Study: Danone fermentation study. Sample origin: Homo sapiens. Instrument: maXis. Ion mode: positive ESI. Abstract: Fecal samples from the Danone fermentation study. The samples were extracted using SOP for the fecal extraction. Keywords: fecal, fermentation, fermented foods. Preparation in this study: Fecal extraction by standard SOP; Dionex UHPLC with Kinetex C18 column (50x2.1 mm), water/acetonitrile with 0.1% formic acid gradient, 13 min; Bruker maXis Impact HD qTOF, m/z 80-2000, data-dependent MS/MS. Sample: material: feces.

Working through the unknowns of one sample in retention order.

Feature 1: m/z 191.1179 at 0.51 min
strong (over 33%): m/z 160.076 [C10H10NO+ (CH5N lost)]
medium (8 to 33%): m/z 191.117 [C11H15N2O+ precursor], 161.079, 148.076 [C9H10NO+ (C2H5N lost)]
weak (up to 8%): m/z 176.072, 172.098, 133.071, 132.080
Annotation: Tentatively N-Methylserotonin, CNCCc1c[nH]c2ccc(O)cc12 (C11H14N2O, [M+H]+). This spectrum alone may not be enough to confirm it. Estimated probability 0.52.
Possible structures for C11H14N2O [M+H]+ (probability): N-Methylserotonin, CNCCc1c[nH]c2ccc(O)cc12 52%; none of these 48%

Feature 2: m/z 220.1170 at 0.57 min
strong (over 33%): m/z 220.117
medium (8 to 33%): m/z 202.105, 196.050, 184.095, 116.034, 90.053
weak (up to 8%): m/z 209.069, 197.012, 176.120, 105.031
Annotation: Composition C9H18NO5+; not identified further. This scan alone may not settle the call.

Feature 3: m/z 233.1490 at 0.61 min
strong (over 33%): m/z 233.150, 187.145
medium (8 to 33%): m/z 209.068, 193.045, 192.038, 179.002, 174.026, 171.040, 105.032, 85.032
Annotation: Composition C10H21N2O4+; not identified further. This scan alone may not settle the call.

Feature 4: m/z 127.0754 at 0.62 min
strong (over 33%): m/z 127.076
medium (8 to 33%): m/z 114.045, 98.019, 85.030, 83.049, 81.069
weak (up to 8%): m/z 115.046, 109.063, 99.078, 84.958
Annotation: Composition C7H11O2+; not identified further.

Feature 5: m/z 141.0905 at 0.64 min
strong (over 33%): m/z 141.091 [C8H13O2+ precursor], 97.065 [C6H9O+ (C2H4O lost)]
medium (8 to 33%): m/z 129.020, 118.052, 95.083, 85.028 [C4H5O2+ (C4H8 lost)], 82.065, 81.070 [C6H9+ (C2H4O2 lost)]
weak (up to 8%): m/z 97.969, 79.021
Annotation: Tentative composition C8H13O2+. Estimated probability 0.90.

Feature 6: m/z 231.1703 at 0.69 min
strong (over 33%): m/z 231.169 [C11H23N2O3+ precursor], 87.098, 86.097 [C5H12N+]
medium (8 to 33%): m/z 215.089, 209.067, 189.096, 132.102 [C6H14NO2+ (C5H9NO lost)], 118.083, 100.079, 85.056
Annotation: C11H23N2O3+; most likely C11H22N2O3 as [M+H]+. No structure assigned. Likely class: Carboxylic acids and derivatives. Estimated probability 0.83.
Possible structures for C11H22N2O3 [M+H]+ (probability): 2-(5-aminopentanoylamino)-4-methylpentanoic acid, CC(C)CC(NC(=O)CCCCN)C(=O)O 28%; 2-(butylcarbamoylamino)-4-methylpentanoic acid, CCCCNC(=O)NC(CC(C)C)C(=O)O 5%; none of these 67%

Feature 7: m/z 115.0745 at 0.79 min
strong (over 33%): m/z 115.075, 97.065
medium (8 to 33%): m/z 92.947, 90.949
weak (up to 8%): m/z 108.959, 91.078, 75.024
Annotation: Mass differences fit H2O to 97.065. Low-mass fragments fit 97.065 C6H9O+.

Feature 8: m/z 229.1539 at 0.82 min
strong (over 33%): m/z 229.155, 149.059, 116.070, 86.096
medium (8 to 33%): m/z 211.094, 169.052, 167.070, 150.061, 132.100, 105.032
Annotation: C11H21N2O3+; most likely C11H20N2O3 as [M+H]+. No structure assigned.

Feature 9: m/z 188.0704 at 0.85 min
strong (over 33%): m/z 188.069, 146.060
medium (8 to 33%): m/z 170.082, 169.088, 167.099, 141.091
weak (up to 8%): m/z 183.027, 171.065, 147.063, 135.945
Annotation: Composition C11H10NO2+; not identified further.

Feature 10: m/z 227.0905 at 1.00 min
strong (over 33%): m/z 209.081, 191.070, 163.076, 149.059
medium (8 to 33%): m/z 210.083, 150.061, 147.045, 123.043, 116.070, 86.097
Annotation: Mass differences fit H2O to 209.081, 2 H2O to 191.070.

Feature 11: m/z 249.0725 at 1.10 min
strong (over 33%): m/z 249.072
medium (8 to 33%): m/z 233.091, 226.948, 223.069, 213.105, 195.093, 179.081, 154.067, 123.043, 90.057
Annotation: Composition C11H14NaO5+; not identified further. This ion alone may not settle the call.

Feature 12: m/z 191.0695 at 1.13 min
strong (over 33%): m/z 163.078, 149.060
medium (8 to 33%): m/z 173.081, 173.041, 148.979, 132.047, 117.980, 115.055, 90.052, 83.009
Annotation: Composition C11H11O3+; not identified further. Possibly formed in the source.

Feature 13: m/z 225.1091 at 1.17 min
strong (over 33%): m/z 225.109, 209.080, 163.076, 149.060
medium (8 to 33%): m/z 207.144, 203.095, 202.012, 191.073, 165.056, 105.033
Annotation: Not annotated.

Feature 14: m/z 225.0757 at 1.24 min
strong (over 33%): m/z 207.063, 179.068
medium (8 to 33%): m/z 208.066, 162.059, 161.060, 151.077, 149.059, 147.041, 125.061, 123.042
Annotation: Composition C11H13O5+; not identified further.

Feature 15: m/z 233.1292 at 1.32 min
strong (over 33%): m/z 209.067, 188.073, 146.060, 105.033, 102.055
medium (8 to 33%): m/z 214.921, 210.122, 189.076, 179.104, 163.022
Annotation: Composition C13H17N2O2+; not identified further. This scan alone may not settle the call.
